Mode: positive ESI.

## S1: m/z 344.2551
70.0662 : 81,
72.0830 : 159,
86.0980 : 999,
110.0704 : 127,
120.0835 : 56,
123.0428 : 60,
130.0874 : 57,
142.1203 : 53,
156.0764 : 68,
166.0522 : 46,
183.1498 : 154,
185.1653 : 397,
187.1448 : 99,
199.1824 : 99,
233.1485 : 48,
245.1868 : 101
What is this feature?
Ion formula probably C17H34N3O4+. A better scan would help confirm this. Some main peaks are unassigned, so the spectrum may be mixed. Elutes at 218 s.

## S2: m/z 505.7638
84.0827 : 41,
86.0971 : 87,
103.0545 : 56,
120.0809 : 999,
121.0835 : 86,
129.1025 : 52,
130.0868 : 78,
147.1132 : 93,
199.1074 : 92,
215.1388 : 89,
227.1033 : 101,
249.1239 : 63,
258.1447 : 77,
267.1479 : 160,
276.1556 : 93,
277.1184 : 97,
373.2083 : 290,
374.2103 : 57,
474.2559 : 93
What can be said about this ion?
By mass alone: 147.1132 C6H15N2O2+, 129.1025 C6H13N2O+, 120.0809 C8H10N+, 103.0545 C8H7+. Often a marker: 120.0809 (phenylalanine immonium); isomers are possible. Elutes at 226 s.

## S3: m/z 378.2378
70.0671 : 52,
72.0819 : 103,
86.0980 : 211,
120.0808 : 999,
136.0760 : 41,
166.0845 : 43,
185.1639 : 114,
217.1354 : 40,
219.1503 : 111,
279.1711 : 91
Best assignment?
C20H32N3O4+; most likely C20H31N3O4 as [M+H]+. No structure assigned. A better scan would help confirm this. Estimated probability 0.89. Elutes at 233 s.
Candidates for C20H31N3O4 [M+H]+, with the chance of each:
  Phe-Val-Ile, CCC(C)C(NC(=O)C(NC(=O)C(N)Cc1ccccc1)C(C)C)C(=O)O, p=4%
  Phe-Leu-Val, CC(C)CC(NC(=O)C(N)Cc1ccccc1)C(=O)NC(C(=O)O)C(C)C, p=4%
  Phe-Ile-Val, CCC(C)C(NC(=O)C(N)Cc1ccccc1)C(=O)NC(C(=O)O)C(C)C, p=3%
  other, p=89%
Assigned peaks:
  279.1711 C15H23N2O3+
  185.1639 C10H21N2O+
  136.0760 C8H10NO+
  120.0808 C8H10N+

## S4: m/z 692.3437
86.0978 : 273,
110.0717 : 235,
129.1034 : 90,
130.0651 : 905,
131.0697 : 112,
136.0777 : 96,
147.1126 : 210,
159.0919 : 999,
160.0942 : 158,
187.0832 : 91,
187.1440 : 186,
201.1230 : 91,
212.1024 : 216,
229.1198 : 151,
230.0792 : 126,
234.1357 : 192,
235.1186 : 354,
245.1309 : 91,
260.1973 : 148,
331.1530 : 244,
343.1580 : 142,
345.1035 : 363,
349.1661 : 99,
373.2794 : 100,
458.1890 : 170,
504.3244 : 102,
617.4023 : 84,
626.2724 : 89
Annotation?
By mass alone: 159.0919 C10H11N2+, 147.1126 C6H15N2O2+, 130.0651 C9H8N+. Often a marker: 159.0919 (tryptophan immonium), 130.0651 (indole methylene); isomers are possible. Elutes at 256 s.

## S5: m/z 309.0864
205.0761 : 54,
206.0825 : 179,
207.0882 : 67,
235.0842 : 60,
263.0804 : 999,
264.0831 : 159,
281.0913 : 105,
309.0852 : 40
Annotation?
Ion formula C17H13N2O4+; adduct and structure open. Elutes at 267 s.

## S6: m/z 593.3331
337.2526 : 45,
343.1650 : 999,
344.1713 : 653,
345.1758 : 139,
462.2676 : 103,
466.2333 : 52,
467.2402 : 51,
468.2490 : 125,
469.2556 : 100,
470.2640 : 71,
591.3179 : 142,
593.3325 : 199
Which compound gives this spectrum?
C33H45N4O6+; most likely C33H44N4O6 as [M+H]+. No structure assigned. Likely class: Tetrapyrroles and derivatives. Estimated probability 0.87. Elutes at 270 s.
Candidates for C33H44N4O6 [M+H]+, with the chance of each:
  CCC1=C(C)C(=O)NC1CC1=NC(=Cc2[nH]c(CC3NC(=O)C(CC)C3C)c(C)c2CCC(=O)O)C(CCC(=O)O)=C1C (in silico), p=12%
  CCC=C(C)C(Cc1[nH]c(C=C2N=C(CC3NC(=O)C(C)=C3CC)C(C)=C2CCC(=O)O)c(CCC(=O)O)c1C)NC=O, p=4%
  other, p=84%
Assigned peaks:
  593.3325 C33H45N4O6+ (precursor)
  470.2640 C26H36N3O5+
  469.2556 C26H35N3O5+•
  468.2490 C26H34N3O5+
  466.2333 C26H32N3O5+
  462.2676 C32H34N2O+•
  343.1650 C19H23N2O4+
  337.2526 C24H33O+

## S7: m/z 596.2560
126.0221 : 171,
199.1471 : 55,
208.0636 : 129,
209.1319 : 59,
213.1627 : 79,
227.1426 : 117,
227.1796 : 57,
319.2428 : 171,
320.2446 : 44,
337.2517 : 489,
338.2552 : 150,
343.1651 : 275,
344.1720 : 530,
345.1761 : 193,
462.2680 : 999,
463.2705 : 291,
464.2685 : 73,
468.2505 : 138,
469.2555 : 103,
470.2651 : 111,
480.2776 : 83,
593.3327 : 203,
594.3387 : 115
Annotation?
[M+H]+ of C26H45NO10S2; a weak lead is 3-Sulfocholyltaurine, CC(CCC(=O)NCCS(=O)(=O)O)C1CCC2C3C(O)CC4CC(OS(=O)(=O)O)CCC4(C)C3CC(O)C12C or something close to it. Likely class: Steroids and steroid derivatives. Estimated probability 0.52. Elutes at 274 s.
Candidates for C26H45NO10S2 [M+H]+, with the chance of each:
  3-Sulfocholyltaurine, CC(CCC(=O)NCCS(=O)(=O)O)C1CCC2C3C(O)CC4CC(OS(=O)(=O)O)CCC4(C)C3CC(O)C12C, p=42%
  CC(CCC(=O)NCCS(=O)(=O)O)C1CCC2C3C(OS(=O)(=O)O)CC4CC(O)CCC4(C)C3CC(O)C12C, p=6%
  other, p=52%
Assigned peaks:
  464.2685 C22H42NO7S+
  462.2680 C22H40NO9+
  344.1720 C17H30NO2S2+
  337.2517 C24H33O+
  319.2428 C24H31+
  227.1796 C17H23+
  227.1426 C16H19O+
  209.1319 C16H17+
  208.0636 C7H14NO4S+
  199.1471 C15H19+
  126.0221 C2H8NO3S+

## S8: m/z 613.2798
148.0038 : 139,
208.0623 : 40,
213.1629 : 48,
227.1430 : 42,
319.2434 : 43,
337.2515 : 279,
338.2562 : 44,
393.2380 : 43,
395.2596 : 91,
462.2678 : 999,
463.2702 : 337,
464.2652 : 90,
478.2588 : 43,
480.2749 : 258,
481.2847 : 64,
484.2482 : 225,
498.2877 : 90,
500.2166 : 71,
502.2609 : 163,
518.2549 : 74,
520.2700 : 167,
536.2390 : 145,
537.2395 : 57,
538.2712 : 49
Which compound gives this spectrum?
Ion formula probably C26H49N2O10S2+. Estimated probability 0.71. Elutes at 276 s.
Candidates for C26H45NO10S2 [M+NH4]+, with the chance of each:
  3-Sulfocholyltaurine, CC(CCC(=O)NCCS(=O)(=O)O)C1CCC2C3C(O)CC4CC(OS(=O)(=O)O)CCC4(C)C3CC(O)C12C, p=42%
  CC(CCC(=O)NCCS(=O)(=O)O)C1CCC2C3C(OS(=O)(=O)O)CC4CC(O)CCC4(C)C3CC(O)C12C, p=6%
  other, p=52%
Assigned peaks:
  536.2390 C23H40N2O10S+•
  520.2700 C25H44O9S+•
  484.2482 C25H40O7S+•
  464.2652 C25H38NO7+
  227.1430 C16H19O+
  213.1629 C16H21+

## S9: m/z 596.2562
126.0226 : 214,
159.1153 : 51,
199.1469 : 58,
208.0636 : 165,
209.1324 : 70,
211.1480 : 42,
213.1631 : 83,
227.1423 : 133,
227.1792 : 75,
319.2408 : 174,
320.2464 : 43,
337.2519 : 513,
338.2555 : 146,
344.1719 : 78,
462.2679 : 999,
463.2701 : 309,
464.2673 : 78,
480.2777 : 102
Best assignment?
[M+H]+ of C26H45NO10S2; a weak lead is 3-Sulfocholyltaurine, CC(CCC(=O)NCCS(=O)(=O)O)C1CCC2C3C(O)CC4CC(OS(=O)(=O)O)CCC4(C)C3CC(O)C12C or something close to it. Likely class: Steroids and steroid derivatives. Estimated probability 0.53. Elutes at 277 s.
Candidates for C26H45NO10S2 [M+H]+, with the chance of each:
  3-Sulfocholyltaurine, CC(CCC(=O)NCCS(=O)(=O)O)C1CCC2C3C(O)CC4CC(OS(=O)(=O)O)CCC4(C)C3CC(O)C12C, p=40%
  CC(CCC(=O)NCCS(=O)(=O)O)C1CCC2C3C(OS(=O)(=O)O)CC4CC(O)CCC4(C)C3CC(O)C12C, p=13%
  CC(CCC(=O)NCCS(=O)(=O)O)C1CCC2C3C(OS(=O)(=O)O)C(O)C4CC(O)CCC4(C)C3CCC12C, p=6%
  other, p=41%
Assigned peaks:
  464.2673 C22H42NO7S+
  462.2679 C22H40NO9+
  344.1719 C17H30NO2S2+
  337.2519 C24H33O+
  319.2408 C24H31+
  227.1792 C17H23+
  227.1423 C16H19O+
  213.1631 C16H21+
  211.1480 C16H19+
  209.1324 C16H17+
  208.0636 C7H14NO4S+
  126.0226 C2H8NO3S+

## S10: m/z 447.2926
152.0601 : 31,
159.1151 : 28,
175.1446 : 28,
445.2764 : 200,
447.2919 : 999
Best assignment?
Ion formula probably C21H44NaO8+. Elutes at 301 s.

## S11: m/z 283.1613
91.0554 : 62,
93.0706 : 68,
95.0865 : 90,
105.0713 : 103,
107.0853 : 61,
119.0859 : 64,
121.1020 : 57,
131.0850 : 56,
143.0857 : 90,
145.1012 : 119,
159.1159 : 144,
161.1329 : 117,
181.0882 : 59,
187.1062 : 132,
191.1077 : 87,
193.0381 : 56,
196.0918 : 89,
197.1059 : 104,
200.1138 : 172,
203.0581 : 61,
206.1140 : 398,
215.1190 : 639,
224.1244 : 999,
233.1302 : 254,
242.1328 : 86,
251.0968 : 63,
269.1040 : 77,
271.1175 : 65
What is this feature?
No confident match or formula. Elutes at 310 s.

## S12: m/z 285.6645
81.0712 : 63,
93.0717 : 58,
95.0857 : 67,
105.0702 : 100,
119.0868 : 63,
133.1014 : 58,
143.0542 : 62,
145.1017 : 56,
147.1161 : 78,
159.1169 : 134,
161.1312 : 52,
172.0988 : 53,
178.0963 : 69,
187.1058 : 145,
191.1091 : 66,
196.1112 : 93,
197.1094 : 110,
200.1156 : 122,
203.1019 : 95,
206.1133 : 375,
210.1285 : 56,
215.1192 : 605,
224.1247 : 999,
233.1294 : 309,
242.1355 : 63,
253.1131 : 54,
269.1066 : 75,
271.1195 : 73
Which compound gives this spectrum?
Not annotated. Elutes at 310 s.

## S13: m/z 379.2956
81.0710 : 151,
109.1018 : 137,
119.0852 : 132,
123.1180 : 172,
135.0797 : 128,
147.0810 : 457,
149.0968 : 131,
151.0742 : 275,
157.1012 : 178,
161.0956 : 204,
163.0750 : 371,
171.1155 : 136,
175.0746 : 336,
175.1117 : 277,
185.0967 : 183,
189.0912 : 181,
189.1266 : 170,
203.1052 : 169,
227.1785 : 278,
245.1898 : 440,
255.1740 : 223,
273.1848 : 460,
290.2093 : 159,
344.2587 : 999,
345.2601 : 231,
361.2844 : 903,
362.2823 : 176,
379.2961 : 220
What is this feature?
C22H39N2O3+; most likely C22H38N2O3 as [M+H]+. No structure assigned. Estimated probability 0.77. Elutes at 311 s.
Assigned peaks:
  379.2961 C22H39N2O3+ (precursor)
  361.2844 C22H37N2O2+
  344.2587 C22H34NO2+
  245.1898 C17H25O+
  189.1266 C13H17O+
  189.0912 C12H13O2+
  185.0967 C13H13O+
  175.1117 C12H15O+
  175.0746 C11H11O2+
  163.0750 C10H11O2+
  161.0956 C11H13O+
  157.1012 C12H13+
  149.0968 C10H13O+
  147.0810 C10H11O+
  135.0797 C9H11O+
  119.0852 C9H11+
  109.1018 C8H13+

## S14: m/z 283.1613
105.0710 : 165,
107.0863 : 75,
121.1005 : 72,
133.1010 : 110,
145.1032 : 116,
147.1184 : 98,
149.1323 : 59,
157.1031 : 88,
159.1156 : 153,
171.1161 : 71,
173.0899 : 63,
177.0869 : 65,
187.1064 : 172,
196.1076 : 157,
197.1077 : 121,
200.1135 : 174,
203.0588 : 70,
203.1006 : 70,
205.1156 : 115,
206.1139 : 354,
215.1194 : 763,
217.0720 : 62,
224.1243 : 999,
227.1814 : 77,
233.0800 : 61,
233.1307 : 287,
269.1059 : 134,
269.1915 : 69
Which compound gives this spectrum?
Losses from the precursor: C6H6 to 205.1156. Elutes at 314 s.

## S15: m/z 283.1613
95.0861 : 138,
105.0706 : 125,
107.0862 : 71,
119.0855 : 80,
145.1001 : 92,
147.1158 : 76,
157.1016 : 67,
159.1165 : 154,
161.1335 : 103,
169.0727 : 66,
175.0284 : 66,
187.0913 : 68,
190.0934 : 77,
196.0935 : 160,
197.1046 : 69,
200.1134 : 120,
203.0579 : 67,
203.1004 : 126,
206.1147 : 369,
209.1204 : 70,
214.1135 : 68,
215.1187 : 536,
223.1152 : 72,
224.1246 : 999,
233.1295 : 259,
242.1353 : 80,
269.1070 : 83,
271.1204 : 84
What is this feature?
No confident match or formula. Elutes at 317 s.

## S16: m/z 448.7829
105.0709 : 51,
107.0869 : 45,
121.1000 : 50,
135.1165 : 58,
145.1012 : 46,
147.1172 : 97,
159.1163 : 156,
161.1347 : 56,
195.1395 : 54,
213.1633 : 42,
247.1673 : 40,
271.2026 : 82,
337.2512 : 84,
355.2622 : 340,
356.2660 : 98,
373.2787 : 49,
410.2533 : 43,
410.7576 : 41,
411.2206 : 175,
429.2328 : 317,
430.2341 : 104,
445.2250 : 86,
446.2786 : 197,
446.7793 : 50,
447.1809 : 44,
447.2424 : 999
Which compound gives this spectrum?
By mass alone: 159.1163 C12H15+, 147.1172 C11H15+, 135.1165 C10H15+. Elutes at 318 s.

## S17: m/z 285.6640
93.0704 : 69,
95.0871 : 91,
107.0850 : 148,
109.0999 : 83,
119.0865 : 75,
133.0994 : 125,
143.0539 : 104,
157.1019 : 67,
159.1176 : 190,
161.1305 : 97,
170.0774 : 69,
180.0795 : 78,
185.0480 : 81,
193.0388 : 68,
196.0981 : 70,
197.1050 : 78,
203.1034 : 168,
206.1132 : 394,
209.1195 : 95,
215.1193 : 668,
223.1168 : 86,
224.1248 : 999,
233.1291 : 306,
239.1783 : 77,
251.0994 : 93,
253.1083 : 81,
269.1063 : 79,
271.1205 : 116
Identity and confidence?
Not annotated. Elutes at 322 s.

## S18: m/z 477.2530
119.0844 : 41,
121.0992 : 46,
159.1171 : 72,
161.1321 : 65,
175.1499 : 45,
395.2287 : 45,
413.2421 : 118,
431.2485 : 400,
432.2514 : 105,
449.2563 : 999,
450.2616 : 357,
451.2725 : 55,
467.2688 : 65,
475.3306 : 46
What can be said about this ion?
Losses from the precursor: CH2O2 to 431.2485. By mass alone: 161.1321 C12H17+, 159.1171 C12H15+. Elutes at 343 s.

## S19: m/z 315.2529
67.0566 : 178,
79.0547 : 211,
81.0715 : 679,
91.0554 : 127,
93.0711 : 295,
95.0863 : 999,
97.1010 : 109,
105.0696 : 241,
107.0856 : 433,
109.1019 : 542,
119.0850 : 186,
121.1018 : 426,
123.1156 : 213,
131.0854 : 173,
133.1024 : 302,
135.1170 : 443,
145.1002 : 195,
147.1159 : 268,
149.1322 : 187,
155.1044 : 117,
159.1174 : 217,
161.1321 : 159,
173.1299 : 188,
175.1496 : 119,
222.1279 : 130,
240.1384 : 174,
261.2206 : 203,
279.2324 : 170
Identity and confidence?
C18H35O4+; most likely C18H34O4 as [M+H]+. No structure assigned. Estimated probability 0.89. Elutes at 353 s.
Candidates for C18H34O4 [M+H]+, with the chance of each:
  18-hydroxy-(9,10)-epoxy-octadecanoate, O=C(O)CCCCCCCC1OC1CCCCCCCCO, p=11%
  other, p=89%
Assigned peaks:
  279.2324 C18H31O2+
  261.2206 C18H29O+
  161.1321 C12H17+
  159.1174 C12H15+
  149.1322 C11H17+
  147.1159 C11H15+
  145.1002 C11H13+
  135.1170 C10H15+
  131.0854 C10H11+
  121.1018 C9H13+
  119.0850 C9H11+
  109.1019 C8H13+
  107.0856 C8H11+
  105.0696 C8H9+
  97.1010 C7H13+
  95.0863 C7H11+
  79.0547 C6H7+

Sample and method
Sample origin: Mus musculus
Instrument: maXis
Study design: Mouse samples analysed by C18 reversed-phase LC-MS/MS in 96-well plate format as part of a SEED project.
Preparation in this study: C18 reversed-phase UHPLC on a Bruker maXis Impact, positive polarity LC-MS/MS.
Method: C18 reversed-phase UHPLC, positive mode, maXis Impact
Project: SEED - select analysis files
Keywords: SEED
